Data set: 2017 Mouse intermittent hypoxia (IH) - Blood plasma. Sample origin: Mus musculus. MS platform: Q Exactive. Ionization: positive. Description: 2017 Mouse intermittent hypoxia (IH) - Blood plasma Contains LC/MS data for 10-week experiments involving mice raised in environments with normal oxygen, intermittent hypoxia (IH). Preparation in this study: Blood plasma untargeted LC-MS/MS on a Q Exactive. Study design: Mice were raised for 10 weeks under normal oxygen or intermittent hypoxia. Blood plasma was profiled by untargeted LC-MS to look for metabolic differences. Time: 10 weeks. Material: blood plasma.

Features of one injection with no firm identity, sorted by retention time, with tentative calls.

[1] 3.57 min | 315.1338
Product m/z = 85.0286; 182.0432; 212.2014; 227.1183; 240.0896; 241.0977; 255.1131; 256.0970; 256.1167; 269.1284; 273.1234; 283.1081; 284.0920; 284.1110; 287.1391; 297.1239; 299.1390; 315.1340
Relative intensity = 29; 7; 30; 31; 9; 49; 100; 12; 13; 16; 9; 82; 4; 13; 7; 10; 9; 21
assignment = C4H5O2+; -; -; C14H15N2O+ (C3H4O3 lost); -; C14H13N2O2+ (C3H6O2 lost); C15H15N2O2+ (C2H4O2 lost); C15H14NO3+ (C2H5NO lost); -; C16H17N2O2+ (CH2O2 lost); C15H17N2O3+ (C2H2O lost); C16H15N2O3+ (CH4O lost); C16H14NO4+ (CH5N lost); -; C16H19N2O3+ (CO lost); C17H17N2O3+ (H2O lost); -; C17H19N2O4+ precursor
Best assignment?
Likely formula C17H18N2O4 ([M+H]+, ion C17H19N2O4+).

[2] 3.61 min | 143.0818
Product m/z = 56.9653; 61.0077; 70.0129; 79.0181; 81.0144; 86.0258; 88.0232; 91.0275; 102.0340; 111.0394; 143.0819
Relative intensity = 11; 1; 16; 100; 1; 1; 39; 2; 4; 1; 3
assignment = -; -; -; C5H3O+ (CH8N2O lost); -; -; -; -; -; -; C6H11N2O2+ precursor
Annotation?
Best ion formula, uncertain: C6H11N2O2+. This spectrum alone may not be enough to confirm it.
Structure candidates for C6H10N2O2 [M+H]+, most likely first: N-(1-acetamidoethenyl)acetamide, C=C(NC(C)=O)NC(C)=O (0.10); not listed (0.90)

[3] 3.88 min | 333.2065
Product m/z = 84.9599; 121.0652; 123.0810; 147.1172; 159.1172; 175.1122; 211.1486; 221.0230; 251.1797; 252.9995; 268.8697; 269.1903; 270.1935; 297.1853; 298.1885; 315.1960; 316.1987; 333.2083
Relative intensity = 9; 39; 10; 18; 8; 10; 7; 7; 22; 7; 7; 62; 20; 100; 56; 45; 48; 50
assignment = -; C8H9O+; C8H11O+; C11H15+ (C9H14O4 lost); C12H15+ (C8H14O4 lost); C12H15O+ (C8H14O3 lost); C16H19+ (C4H10O4 lost); -; C19H23+ (CH6O4 lost); -; -; C19H25O+ (CH2O2 + H2O lost); -; C20H25O2+ (2 H2O lost); -; C20H27O3+ (H2O lost); -; C20H29O4+ precursor
Best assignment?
Likely formula C20H28O4 ([M+H]+, ion C20H29O4+).

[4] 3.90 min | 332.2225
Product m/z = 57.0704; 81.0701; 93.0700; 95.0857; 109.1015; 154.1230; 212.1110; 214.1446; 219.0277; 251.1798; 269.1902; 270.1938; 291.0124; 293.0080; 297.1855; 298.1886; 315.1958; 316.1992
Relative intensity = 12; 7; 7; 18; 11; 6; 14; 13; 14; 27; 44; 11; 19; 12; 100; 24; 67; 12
assignment = C4H9+; C6H9+; C7H9+; C7H11+; C8H13+; C9H16NO+ (C11H14O2 lost); -; C11H20NO3+ (C9H10 lost); -; C19H23+ (CH7NO3 lost); C19H25O+ (CH5NO2 lost); -; -; -; C20H25O2+ (H2O + NH3 lost); -; C20H27O3+ (NH3 lost); -
Which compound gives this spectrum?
Likely formula C20H26O3 ([M+NH4]+, ion C20H30NO3+).

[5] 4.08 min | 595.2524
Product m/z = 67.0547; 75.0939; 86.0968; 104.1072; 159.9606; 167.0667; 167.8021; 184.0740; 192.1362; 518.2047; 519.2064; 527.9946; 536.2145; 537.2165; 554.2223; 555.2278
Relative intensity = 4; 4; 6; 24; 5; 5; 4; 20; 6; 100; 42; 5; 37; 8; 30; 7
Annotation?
Small ions: 104.1072 C5H14NO+, 86.0968 C5H12N+. Commonly read as 104.1072 (choline), though other structures fit.

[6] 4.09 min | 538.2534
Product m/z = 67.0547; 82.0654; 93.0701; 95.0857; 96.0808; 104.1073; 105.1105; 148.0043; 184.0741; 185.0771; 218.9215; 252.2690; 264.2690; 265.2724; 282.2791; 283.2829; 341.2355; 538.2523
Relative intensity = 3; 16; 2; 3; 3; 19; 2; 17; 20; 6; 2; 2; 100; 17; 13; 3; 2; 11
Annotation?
Small ions: 104.1073 C5H14NO+, 82.0654 C5H8N+. Commonly read as 104.1073 (choline), though other structures fit.

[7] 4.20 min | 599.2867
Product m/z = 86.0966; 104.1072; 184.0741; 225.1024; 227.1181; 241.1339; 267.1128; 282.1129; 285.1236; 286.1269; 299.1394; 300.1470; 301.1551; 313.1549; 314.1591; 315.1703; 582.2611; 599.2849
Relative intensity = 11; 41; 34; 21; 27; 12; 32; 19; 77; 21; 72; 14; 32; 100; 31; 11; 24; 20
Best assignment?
Mass differences fit NH3 to 582.2611. Small ions: 104.1072 C5H14NO+, 86.0966 C5H12N+. Commonly read as 104.1072 (choline), though other structures fit. Tentative formulas, best first: C34H39N4O6+ (score 0.29, explains 97%).

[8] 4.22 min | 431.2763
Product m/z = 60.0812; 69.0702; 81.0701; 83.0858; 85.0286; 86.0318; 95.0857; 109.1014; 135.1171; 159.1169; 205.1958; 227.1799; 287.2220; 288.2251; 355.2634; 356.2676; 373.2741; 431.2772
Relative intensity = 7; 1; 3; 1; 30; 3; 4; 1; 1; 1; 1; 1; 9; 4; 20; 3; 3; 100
assignment = -; -; C6H9+; C6H11+; C4H5O2+; -; C7H11+; C8H13+; -; C12H15+; C15H25+; -; C16H31O4+ (C8H9NaO lost); -; -; -; -; C24H40NaO5+ precursor
What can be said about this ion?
[M+Na]+ of C24H40O5; probably cholic acid, CC(CCC(=O)O)C1CCC2C3C(O)CC4CC(O)CCC4(C)C3CC(O)C12C or a near isomer. Another ion of the same compound would help confirm this.

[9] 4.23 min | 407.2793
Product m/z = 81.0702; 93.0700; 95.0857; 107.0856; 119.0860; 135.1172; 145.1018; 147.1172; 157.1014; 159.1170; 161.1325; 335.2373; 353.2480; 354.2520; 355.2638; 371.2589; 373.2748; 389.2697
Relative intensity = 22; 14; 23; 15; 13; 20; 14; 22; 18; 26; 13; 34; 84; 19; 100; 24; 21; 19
assignment = C6H9+; C7H9+; C7H11+; C8H11+; C9H11+; C10H15+; C11H13+; C11H15+; C12H13+; C12H15+; C12H17+; C24H31O+ (H8O4 lost); C24H33O2+ (3 H2O lost); -; -; C24H35O3+ (2 H2O lost); -; C24H37O4+ (H2O lost)
Which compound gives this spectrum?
Composition C24H39O5+; not identified further. Class: Steroids and steroid derivatives.

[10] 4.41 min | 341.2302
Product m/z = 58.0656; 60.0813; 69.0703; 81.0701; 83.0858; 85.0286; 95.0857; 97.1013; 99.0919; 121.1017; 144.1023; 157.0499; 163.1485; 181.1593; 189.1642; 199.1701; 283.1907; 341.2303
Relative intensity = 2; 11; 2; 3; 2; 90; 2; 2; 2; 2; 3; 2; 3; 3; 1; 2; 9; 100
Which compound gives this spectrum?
Small ions: 85.0286 C4H5O2+, 60.0813 C3H10N+. Commonly read as 85.0286 (the acylcarnitine marker), though other structures fit.

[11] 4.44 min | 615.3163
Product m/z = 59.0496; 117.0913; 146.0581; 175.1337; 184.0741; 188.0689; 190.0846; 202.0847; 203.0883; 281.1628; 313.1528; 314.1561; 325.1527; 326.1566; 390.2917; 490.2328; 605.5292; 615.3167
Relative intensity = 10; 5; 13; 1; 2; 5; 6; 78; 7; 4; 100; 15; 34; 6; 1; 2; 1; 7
assignment = C3H7O+; C6H13O2+; C7H9NNaO+; -; -; C9H11NNaO2+; C9H13NNaO2+; C10H13NNaO2+; -; -; -; -; -; -; -; -; -; C33H44N4NaO6+ precursor
Identity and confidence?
Likely Urobilinogen, CCC1=C(C)C(Cc2[nH]c(Cc3[nH]c(CC4NC(=O)C(C)=C4CC)c(C)c3CCC(=O)O)c(CCC(=O)O)c2C)NC1=O (C33H44N4O6, [M+Na]+).
Structure candidates for C33H44N4O6 [M+Na]+, most likely first: Urobilinogen, CCC1=C(C)C(Cc2[nH]c(Cc3[nH]c(CC4NC(=O)C(C)=C4CC)c(C)c3CCC(=O)O)c(CCC(=O)O)c2C)NC1=O (0.73); CCC1=C(C)C(Cc2[nH]c(Cc3[nH]c(CC4NC(=O)C(CC)=C4C)c(C)c3CCC(=O)O)c(CCC(=O)O)c2C)NC1=O (0.08); not listed (0.19)

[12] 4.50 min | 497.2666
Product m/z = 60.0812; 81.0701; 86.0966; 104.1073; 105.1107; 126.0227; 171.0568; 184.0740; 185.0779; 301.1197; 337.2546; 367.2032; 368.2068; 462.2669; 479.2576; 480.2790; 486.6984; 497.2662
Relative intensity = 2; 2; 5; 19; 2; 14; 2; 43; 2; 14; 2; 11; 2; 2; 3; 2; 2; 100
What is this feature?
Small ions: 104.1073 C5H14NO+, 86.0966 C5H12N+. Commonly read as 104.1073 (choline), though other structures fit.

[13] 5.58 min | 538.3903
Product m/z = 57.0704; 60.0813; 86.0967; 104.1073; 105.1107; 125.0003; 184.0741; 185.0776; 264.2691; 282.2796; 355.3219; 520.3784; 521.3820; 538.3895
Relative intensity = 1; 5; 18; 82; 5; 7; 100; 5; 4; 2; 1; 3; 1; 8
assignment = -; C3H10N+; C5H12N+; C5H14NO+; -; C2H6O4P+; C5H15NO4P+; -; -; -; -; -; -; C27H57NO7P+ precursor
What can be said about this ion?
Tentatively the lipid LPC 19:0 (C27H56NO7P, [M+H]+).

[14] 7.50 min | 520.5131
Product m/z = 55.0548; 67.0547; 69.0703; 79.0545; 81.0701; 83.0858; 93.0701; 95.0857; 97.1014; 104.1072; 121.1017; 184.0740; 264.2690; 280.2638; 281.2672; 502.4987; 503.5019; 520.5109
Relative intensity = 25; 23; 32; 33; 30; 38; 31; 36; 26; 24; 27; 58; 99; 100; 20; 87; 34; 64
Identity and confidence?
Small ions: 121.1017 C9H13+, 104.1072 C5H14NO+, 97.1014 C7H13+, 95.0857 C7H11+, 93.0701 C7H9+, 83.0858 C6H11+, 81.0701 C6H9+, 79.0545 C6H7+, 69.0703 C5H9+, 67.0547 C5H7+, 55.0548 C4H7+. Commonly read as 104.1072 (choline), though other structures fit.

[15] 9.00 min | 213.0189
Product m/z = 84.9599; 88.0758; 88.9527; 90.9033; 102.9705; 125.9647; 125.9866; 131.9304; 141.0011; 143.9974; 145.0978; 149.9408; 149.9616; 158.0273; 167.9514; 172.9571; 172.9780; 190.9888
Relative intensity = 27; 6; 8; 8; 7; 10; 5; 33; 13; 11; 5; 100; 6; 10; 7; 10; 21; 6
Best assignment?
Likely inorganic or metal-containing ion.
